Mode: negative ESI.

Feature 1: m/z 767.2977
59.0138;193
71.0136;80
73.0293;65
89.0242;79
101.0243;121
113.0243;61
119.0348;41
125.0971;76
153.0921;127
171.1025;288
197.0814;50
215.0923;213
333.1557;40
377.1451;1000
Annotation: Tentative composition C33H51O20-. Energy setting: 27.5.
Fragment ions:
377.1451: C16H25O10-
333.1557: C15H25O8-
215.0923: C10H15O5-
197.0814: C10H13O4-
171.1025: C9H15O3-
153.0921: C9H13O2-
125.0971: C8H13O-
119.0348: C4H7O4-
113.0243: C5H5O3-
101.0243: C4H5O3-
89.0242: C3H5O3-
73.0293: C3H5O2-
71.0136: C3H3O2-
59.0138: C2H3O2-

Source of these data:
Species named by the depositors: Selaginella moellendorffii
MS platform: Q Exactive
Data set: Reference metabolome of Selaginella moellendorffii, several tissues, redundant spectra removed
